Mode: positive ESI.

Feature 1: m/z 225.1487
55.055|530 [C4H7+]
67.055|390
71.050|3730 [C4H7O+]
79.055|420 [C6H7+]
81.071|650 [C6H9+]
83.086|610 [C6H11+]
93.070|530 [C7H9+]
95.086|930 [C7H11+]
99.045|9999 [C5H7O2+]
105.070|560 [C8H9+]
107.086|3049 [C8H11+]
109.065|2090 [C7H9O+]
121.102|950 [C9H13+]
123.081|1730 [C8H11O+]
123.117|1330 [C9H15+]
125.097|820 [C8H13O+]
147.117|650 [C11H15+ loss of C2H6O3]
149.096|1000 [C10H13O+ loss of C3H8O2]
165.128|780 [C11H17O+ loss of C2H4O2]
167.107|2130 [C10H15O2+ loss of C3H6O]
183.138|2881 [C11H19O2+ loss of C2H2O]
225.149|1080 [C13H21O3+ precursor]
Annotation: C13H21O3+; most likely C13H20O3 as [M+H]+. No structure assigned. Collision energy 27.5.

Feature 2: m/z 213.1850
55.055|1429 [C4H7+]
67.055|610 [C5H7+]
69.071|1999 [C5H9+]
79.055|720 [C6H7+]
81.071|2480 [C6H9+]
83.086|1310 [C6H11+]
85.065|530 [C5H9O+]
93.071|1629 [C7H9+]
95.086|4528 [C7H11+]
97.102|620 [C7H13+]
98.976|600
99.081|4030 [C6H11O+]
107.086|4209 [C8H11+]
109.101|990 [C8H13+]
111.081|2190 [C7H11O+]
121.102|6850
135.117|1280 [C10H15+ loss of C3H10O2]
137.133|940 [C10H17+ loss of C3H8O2]
149.132|580 [C11H17+ loss of C2H8O2]
177.164|9999 [C13H21+ loss of 2 H2O]
195.175|1350 [C13H23O+ loss of H2O]
213.185|1390 [C13H25O2+ precursor]
Annotation: C13H25O2+; most likely C13H24O2 as [M+H]+. No structure assigned. Collision energy 27.5.

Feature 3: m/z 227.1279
67.055|2739 [C5H7+]
71.050|1899 [C4H7O+]
79.055|3020 [C6H7+]
85.066|9999 [C5H9O+]
91.055|2159 [C7H7+]
93.071|2649 [C7H9+]
105.070|2149 [C8H9+]
107.050|1210 [C7H7O+]
107.086|2981 [C8H11+]
111.045|1340 [C6H7O2+]
119.086|1889 [C9H11+]
121.065|1450 [C8H9O+]
121.102|2390 [C9H13+]
131.086|7289 [C10H11+ loss of C2H8O4]
145.101|3039 [C11H13+ loss of CH6O4]
149.096|7680 [C10H13O+ loss of C2H6O3]
163.112|2510 [C11H15O+ loss of CH2O2 + H2O]
165.091|1610 [C10H13O2+ loss of C2H6O2]
167.107|3369 [C10H15O2+ loss of C2H4O2]
191.107|5800 [C12H15O2+ loss of 2 H2O]
209.117|5541 [C12H17O3+ loss of H2O]
227.128|2309 [C12H19O4+ precursor]
Annotation: Likely 12-hydroxyjasmonic acid, O=C(O)CC1CCC(=O)C1CC=CCCO (C12H18O4, [M+H]+). Likely class: Fatty Acyls. Collision energy 27.5.
Candidates for C12H18O4 [M+H]+, with the chance of each: 0.88 12-hydroxyjasmonic acid, O=C(O)CC1CCC(=O)C1CC=CCCO | 0.03 5-[2-(5-acetyloxolan-2-yl)ethyl]oxolan-2-one, CC(=O)C1CCC(CCC2CCC(=O)O2)O1 | 0.09 not listed

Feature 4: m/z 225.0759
81.071|1490 [C6H9+]
83.050|2549 [C5H7O+]
91.055|7109 [C7H7+ benzyl/tropylium]
93.070|990 [C7H9+]
95.050|1230 [C6H7O+]
95.086|1160 [C7H11+]
97.065|1210 [C6H9O+]
105.071|1300 [C8H9+]
107.086|1319 [C8H11+]
109.065|990 [C7H9O+]
119.050|6860 [C8H7O+]
119.086|1170 [C9H11+]
121.101|1379
125.060|1120 [C7H9O2+]
147.044|5219 [C9H7O2+ coumaroyl acylium]
149.024|1020 [C8H5O3+ loss of C3H8O2]
163.112|1300
165.128|1060
175.039|8500 [C10H7O3+ loss of CH6O2]
192.042|2680 [C10H8O4+•]
207.065|9999 [C11H11O4+ loss of H2O]
207.138|1300
Annotation: Likely Sinapic acid, COc1cc(C=CC(=O)O)cc(OC)c1O (C11H12O5, [M+H]+). Collision energy 27.5.
Candidates for C11H12O5 [M+H]+, with the chance of each: 0.72 Sinapic acid, COc1cc(C=CC(=O)O)cc(OC)c1O | 0.03 3-(4-hydroxy-2,5-dimethoxyphenyl)prop-2-enoic acid, COc1cc(C=CC(=O)O)c(OC)cc1O | 0.25 not listed

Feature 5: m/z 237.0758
67.019|530 [C4H3O+]
68.998|460 [C3HO2+]
69.034|140
79.019|400 [C5H3O+]
83.013|1340 [C4H3O2+]
85.029|100
97.029|180
107.013|340
125.024|130
135.008|200
153.018|140
169.014|210
181.013|9999 [C8H5O5+ loss of C4H8]
182.016|130
199.024|5961
237.076|4460 [C12H13O5+ precursor]
Annotation: Tentative composition C12H13O5+. Collision energy 27.5.

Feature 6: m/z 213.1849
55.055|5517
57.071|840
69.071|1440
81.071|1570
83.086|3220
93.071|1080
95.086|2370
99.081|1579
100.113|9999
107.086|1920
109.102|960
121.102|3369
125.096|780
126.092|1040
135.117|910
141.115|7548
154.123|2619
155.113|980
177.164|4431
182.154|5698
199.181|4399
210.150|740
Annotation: C13H25O2+; most likely C13H24O2 as [M+H]+. No structure assigned. Some main peaks are unassigned, so the spectrum may be mixed. Collision energy 27.5.

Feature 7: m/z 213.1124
78.047|280
79.055|840 [C6H7+]
91.055|550 [C7H7+]
95.050|280
98.976|350
103.055|880 [C8H7+]
105.070|740 [C8H9+]
106.042|210
107.050|5908 [C7H7O+]
115.055|440 [C9H7+ loss of C2H10O4]
120.057|300
123.044|640 [C7H7O2+ loss of C4H10O2]
124.052|440
131.049|230
135.081|1460 [C9H11O+ loss of C2H6O3]
151.039|250
152.047|250
154.063|300
163.076|2510 [C10H11O2+ loss of CH6O2]
167.071|9999 [C9H11O3+ loss of C2H6O]
180.078|300
195.102|1400 [C11H15O3+ loss of H2O]
Annotation: Tentatively 4-(3-hydroxypropyl)-2,6-dimethoxyphenol, COc1cc(CCCO)cc(OC)c1O (C11H16O4, [M+H]+). Likely class: Phenols. Collision energy 27.5.
Candidates for C11H16O4 [M+H]+, with the chance of each: 0.66 4-(3-hydroxypropyl)-2,6-dimethoxyphenol, COc1cc(CCCO)cc(OC)c1O | 0.34 not listed

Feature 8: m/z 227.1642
55.055|860 [C4H7+]
67.055|2409 [C5H7+]
69.071|580 [C5H9+]
71.050|9999 [C4H7O+]
79.055|1040 [C6H7+]
81.071|3379 [C6H9+]
83.086|430 [C6H11+]
91.055|720 [C7H7+]
93.070|1670 [C7H9+]
95.086|1600 [C7H11+]
97.065|410 [C6H9O+]
100.113|790
105.070|310
107.086|680 [C8H11+]
109.102|310
117.070|440 [C9H9+]
131.086|350
133.101|490 [C10H13+ loss of C3H10O3]
135.117|1000 [C10H15+ loss of C3H8O3]
149.133|530 [C11H17+ loss of C2H6O3]
159.117|660 [C12H15+ loss of CH8O3]
177.127|300
Annotation: A weak lead: FA 12:2;O methyl ester, C13H22O3, [M+H]+. Collision energy 27.5.

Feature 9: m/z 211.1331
55.055|2010 [C4H7+]
67.055|5219 [C5H7+]
69.071|2309 [C5H9+]
79.055|3300 [C6H7+]
81.071|9999 [C6H9+]
91.055|5410 [C7H7+]
93.071|2629 [C7H9+]
95.086|3401 [C7H11+]
97.065|2149 [C6H9O+]
105.070|5351 [C8H9+]
107.086|2149 [C8H11+]
109.065|1739 [C7H9O+]
109.102|3210 [C8H13+]
119.086|5419 [C9H11+ loss of C3H8O3]
121.102|3181 [C9H13+ loss of C3H6O3]
123.117|3469 [C9H15+ loss of C3H4O3]
133.101|2300 [C10H13+ loss of C2H6O3]
137.096|2619 [C9H13O+ loss of C3H6O2]
147.117|8339 [C11H15+ loss of CH2O2 + H2O]
157.101|2380 [C12H13+ loss of 3 H2O]
165.128|1949 [C11H17O+ loss of CH2O2]
175.112|2280 [C12H15O+ loss of 2 H2O]
Annotation: A weak lead: FA 12:2;O2, C12H20O4, [M+H-H2O]+. Collision energy 27.5.

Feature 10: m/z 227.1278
67.055|2549 [C5H7+]
71.050|2070 [C4H7O+]
79.055|2910 [C6H7+]
85.065|9999 [C5H9O+]
91.055|1940 [C7H7+]
93.071|2510 [C7H9+]
98.976|3669
105.070|2330 [C8H9+]
107.050|1460 [C7H7O+]
107.086|3220 [C8H11+]
119.086|2159 [C9H11+]
121.065|1520 [C8H9O+]
121.102|2359 [C9H13+]
131.086|6137 [C10H11+ loss of C2H8O4]
133.101|4519 [C10H13+ loss of C2H6O4]
145.101|2849 [C11H13+ loss of CH6O4]
149.096|6801 [C10H13O+ loss of C2H6O3]
163.112|2390 [C11H15O+ loss of CH2O2 + H2O]
167.107|3510 [C10H15O2+ loss of C2H4O2]
191.107|5781 [C12H15O2+ loss of 2 H2O]
209.117|5190 [C12H17O3+ loss of H2O]
227.127|1999 [C12H19O4+ precursor]
Annotation: Likely 12-hydroxyjasmonic acid, O=C(O)CC1CCC(=O)C1CC=CCCO (C12H18O4, [M+H]+). Likely class: Fatty Acyls. Collision energy 27.5.
Candidates for C12H18O4 [M+H]+, with the chance of each: 0.86 12-hydroxyjasmonic acid, O=C(O)CC1CCC(=O)C1CC=CCCO | 0.03 5-[2-(5-acetyloxolan-2-yl)ethyl]oxolan-2-one, CC(=O)C1CCC(CCC2CCC(=O)O2)O1 | 0.11 not listed

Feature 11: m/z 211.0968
56.966|510
78.047|420
79.055|290
91.055|1220 [C7H7+]
93.070|1269 [C7H9+]
95.050|500 [C6H7O+]
98.976|310
103.055|1120 [C8H7+]
105.070|460 [C8H9+]
106.042|290
121.065|1789 [C8H9O+ loss of C3H6O3]
123.044|1100 [C7H7O2+ loss of C4H8O2]
133.065|360
137.060|300
149.060|3220 [C9H9O2+ loss of C2H6O2]
151.040|390
152.071|300
161.060|420 [C10H9O2+ loss of CH6O2]
166.062|630
167.071|9999 [C9H11O3+ loss of C2H4O]
181.086|2661 [C10H13O3+ loss of CH2O]
211.097|330 [C11H15O4+ precursor]
Annotation: Tentative composition C11H15O4+. The call may need more than this one scan. Collision energy 27.5.
Candidates for C11H14O4 [M+H]+, with the chance of each: 0.11 3-(4-hydroxy-3,5-dimethoxyphenyl)propanal, COc1cc(CCC=O)cc(OC)c1O | 0.89 not listed

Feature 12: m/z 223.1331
55.055|670 [C4H7+]
79.055|290 [C6H7+]
83.086|620 [C6H11+]
84.090|750
85.029|5468 [C4H5O2+]
91.055|360 [C7H7+]
93.071|960 [C7H9+]
95.086|450 [C7H11+]
105.070|600 [C8H9+]
107.086|820 [C8H11+]
109.065|340 [C7H9O+]
109.102|670 [C8H13+]
119.086|900 [C9H11+]
121.102|1500 [C9H13+]
133.065|520 [C9H9O+ loss of C4H10O2]
137.096|3069 [C9H13O+ loss of C4H6O2]
145.101|390 [C11H13+ loss of C2H6O3]
161.060|660 [C10H9O2+ loss of C3H10O]
163.112|620 [C11H15O+ loss of C2H4O2]
179.107|560 [C11H15O2+ loss of C2H4O]
205.122|650 [C13H17O2+ loss of H2O]
223.133|9999 [C13H19O3+ precursor]
Annotation: C13H19O3+; most likely C13H18O3 as [M+H]+. No structure assigned. Collision energy 27.5.

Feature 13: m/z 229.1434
67.055|3406 [C5H7+]
69.034|3516 [C4H5O+]
81.071|5026 [C6H9+]
91.055|2724 [C7H7+]
93.071|1934 [C7H9+]
105.071|2876 [C8H9+]
109.029|2656 [C6H5O2+]
109.102|2234 [C8H13+]
119.086|2984 [C9H11+]
123.117|1948 [C9H15+]
131.086|2425 [C10H11+ loss of C2H10O4]
133.102|1921 [C10H13+ loss of C2H8O4]
143.086|1879 [C11H11+ loss of CH10O4]
147.117|4334 [C11H15+ loss of CH6O4]
158.109|2398 [C12H14+•]
165.128|2099 [C11H17O+ loss of CH2O2 + H2O]
173.096|6500
173.133|6932
186.104|4115
187.112|9999
201.128|7657
211.112|1948
Annotation: Tentative composition C12H21O4+. Collision energy 27.5.

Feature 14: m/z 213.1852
55.055|1120 [C4H7+]
56.966|470
67.055|680 [C5H7+]
69.071|1920 [C5H9+]
71.050|580 [C4H7O+]
79.055|750 [C6H7+]
81.071|2240 [C6H9+]
83.086|980 [C6H11+]
93.071|1730 [C7H9+]
95.086|3620 [C7H11+]
97.102|840 [C7H13+]
99.081|3730 [C6H11O+]
107.086|4160 [C8H11+]
109.102|1490 [C8H13+]
111.081|1560 [C7H11O+]
121.102|6640
125.096|530 [C8H13O+ loss of C5H12O]
135.117|1340 [C10H15+ loss of C3H10O2]
137.133|910 [C10H17+ loss of C3H8O2]
177.164|9999 [C13H21+ loss of 2 H2O]
195.175|1590 [C13H23O+ loss of H2O]
213.185|1200 [C13H25O2+ precursor]
Annotation: C13H25O2+; most likely C13H24O2 as [M+H]+. No structure assigned. Collision energy 27.5.

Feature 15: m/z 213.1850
55.055|1600 [C4H7+]
56.966|1100
67.055|1070 [C5H7+]
69.071|2060 [C5H9+]
79.055|1230 [C6H7+]
81.071|3130 [C6H9+]
83.086|1130 [C6H11+]
93.071|2190 [C7H9+]
95.086|4719 [C7H11+]
98.976|5268
99.081|3950 [C6H11O+]
107.086|4409 [C8H11+]
109.102|1269 [C8H13+]
111.081|2030 [C7H11O+]
116.986|1850
121.102|7660
127.039|1200
135.117|1540 [C10H15+ loss of C3H10O2]
158.997|1730
177.164|9999 [C13H21+ loss of 2 H2O]
195.175|1420 [C13H23O+ loss of H2O]
213.185|1269 [C13H25O2+ precursor]
Annotation: C13H25O2+; most likely C13H24O2 as [M+H]+. No structure assigned. Collision energy 27.5.

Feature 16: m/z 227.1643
55.055|1140 [C4H7+]
67.055|840 [C5H7+]
69.034|820 [C4H5O+]
69.071|1060 [C5H9+]
79.055|980 [C6H7+]
81.071|1170 [C6H9+]
85.066|1030 [C5H9O+]
93.071|1250 [C7H9+]
95.050|2040 [C6H7O+]
97.065|890 [C6H9O+]
99.081|1130 [C6H11O+]
100.113|1319
107.086|1290 [C8H11+]
115.076|800 [C6H11O2+]
121.102|1369 [C9H13+]
125.096|1260 [C8H13O+]
133.101|900 [C10H13+ loss of C3H10O3]
149.097|1230 [C10H13O+ loss of C3H10O2]
153.091|1070 [C9H13O2+ loss of C4H10O]
167.071|9999
209.152|1070
227.163|1140 [C13H23O3+ precursor]
Annotation: C13H23O3+; most likely C13H22O3 as [M+H]+. No structure assigned. Collision energy 27.5.

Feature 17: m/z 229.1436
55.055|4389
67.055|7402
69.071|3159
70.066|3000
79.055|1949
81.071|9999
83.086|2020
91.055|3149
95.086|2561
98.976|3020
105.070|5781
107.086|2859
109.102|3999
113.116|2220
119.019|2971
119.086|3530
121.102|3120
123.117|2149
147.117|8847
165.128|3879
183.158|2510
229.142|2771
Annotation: Losses from the precursor: CH2O2 + H2O to 165.128, C6H10O4 to 83.086. Fragments with one fitting formula: 165.128 C11H17O+, 123.117 C9H15+, 121.102 C9H13+, 109.102 C8H13+, 107.086 C8H11+. Collision energy 27.5.

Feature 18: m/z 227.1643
55.055|1660 [C4H7+]
69.071|1750 [C5H9+]
71.050|1899 [C4H7O+]
81.070|1650 [C6H9+]
93.071|2500 [C7H9+]
95.050|9999 [C6H7O+]
97.065|2981 [C6H9O+]
99.045|3440 [C5H7O2+]
100.113|3859
107.086|2561 [C8H11+]
109.065|1739 [C7H9O+]
115.076|4431 [C6H11O2+]
121.102|2230 [C9H13+]
133.101|5629 [C10H13+ loss of C3H10O3]
149.097|1540 [C10H13O+ loss of C3H10O2]
153.091|2661 [C9H13O2+ loss of C4H10O]
167.071|5029
171.149|1660
173.133|1949 [C13H17+ loss of 3 H2O]
191.143|1880 [C13H19O+ loss of 2 H2O]
209.081|1880
209.152|2280
Annotation: C13H23O3+; most likely C13H22O3 as [M+H]+. No structure assigned. Collision energy 27.5.

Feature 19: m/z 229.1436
55.055|1660 [C4H7+]
57.035|1629 [C3H5O+]
67.055|9999 [C5H7+]
79.055|2350 [C6H7+]
81.071|8158 [C6H9+]
91.055|3469 [C7H7+]
93.071|3789 [C7H9+]
95.086|2790 [C7H11+]
98.976|4628
105.070|3720 [C8H9+]
107.086|3100 [C8H11+]
109.102|6537 [C8H13+]
116.986|2020
119.086|4240 [C9H11+]
121.102|1880 [C9H13+]
123.117|2140 [C9H15+]
147.117|7900 [C11H15+ loss of CH6O4]
157.101|1660 [C12H13+ loss of H8O4]
165.128|3181 [C11H17O+ loss of CH2O2 + H2O]
173.117|1830 [C9H17O3+ loss of C3H4O]
175.112|1730 [C12H15O+ loss of 3 H2O]
229.142|8407 [C12H21O4+ precursor]
Annotation: Likely the lipid FA 12:2;O2 (C12H20O4, [M+H]+). Collision energy 27.5.

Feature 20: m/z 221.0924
74.024|150
82.029|190
94.066|300
130.065|6991 [C9H8N+ loss of C2H5NO3]
132.045|4121 [C8H6NO+ loss of C3H7NO2]
148.076|320
157.076|3601 [C10H9N2+ loss of CH2O2 + H2O]
158.060|7831 [C10H8NO+ loss of CH5NO2]
159.063|110
175.087|9999 [C10H11N2O+ loss of CH2O2]
176.071|190
186.055|190
203.082|1450 [C11H11N2O2+ loss of H2O]
204.065|330
221.092|2030 [C11H13N2O3+ precursor]
Annotation: Tentatively Oxindolylalanine, NC(CC1C(=O)Nc2ccccc21)C(=O)O (C11H12N2O3, [M+H]+). Collision energy 27.5.
Candidates for C11H12N2O3 [M+H]+, with the chance of each: 0.64 Oxindolylalanine, NC(CC1C(=O)Nc2ccccc21)C(=O)O | 0.04 O=C(O)C1CC2c3ccccc3NOC2N1 | 0.04 2-(3-amino-2-oxo-3,4-dihydro-1H-quinolin-4-yl)acetic acid, NC1C(=O)Nc2ccccc2C1CC(=O)O | 0.03 O=C(O)C1CC2(O)c3ccccc3NC2N1 | 0.25 not listed

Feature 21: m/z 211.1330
55.019|1550 [C3H3O+]
55.055|2199 [C4H7+]
67.055|4340 [C5H7+]
69.071|2070 [C5H9+]
79.055|2419 [C6H7+]
81.034|1420 [C5H5O+]
81.071|9999 [C6H9+]
83.050|1280 [C5H7O+]
83.086|1650 [C6H11+]
91.055|3689 [C7H7+]
93.071|2049 [C7H9+]
95.050|1130 [C6H7O+]
95.086|2890 [C7H11+]
97.065|1120 [C6H9O+]
105.070|4240 [C8H9+]
107.086|1310 [C8H11+]
119.086|4040 [C9H11+ loss of C3H8O3]
121.101|2330 [C9H13+ loss of C3H6O3]
123.117|2890 [C9H15+ loss of C3H4O3]
133.101|1750 [C10H13+ loss of C2H6O3]
147.117|5449 [C11H15+ loss of CH2O2 + H2O]
165.128|1090 [C11H17O+ loss of CH2O2]
Annotation: A weak lead: FA 12:2;O2, C12H20O4, [M+H-H2O]+. Collision energy 27.5.

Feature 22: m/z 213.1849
55.055|1940 [C4H7+]
67.055|920 [C5H7+]
69.071|2330 [C5H9+]
71.050|900 [C4H7O+]
81.071|2370 [C6H9+]
83.086|1440 [C6H11+]
93.070|2240 [C7H9+]
95.086|5219 [C7H11+]
97.102|1460 [C7H13+]
98.976|2949
99.081|2380 [C6H11O+]
105.071|930 [C8H9+]
107.086|4719 [C8H11+]
109.102|1420 [C8H13+]
111.081|1200 [C7H11O+]
116.986|930
121.101|7807
125.096|1020 [C8H13O+ loss of C5H12O]
135.117|1660 [C10H15+ loss of C3H10O2]
149.133|860 [C11H17+ loss of C2H8O2]
177.164|9999 [C13H21+ loss of 2 H2O]
195.175|1070 [C13H23O+ loss of H2O]
Annotation: C13H25O2+; most likely C13H24O2 as [M+H]+. No structure assigned. Collision energy 27.5.

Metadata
Species named by the depositors: Rhynchosia volubilis
Instrument: Q Exactive
Title: Reference metabolome of Rhynchosia volubilis, several tissues, redundant spectra removed
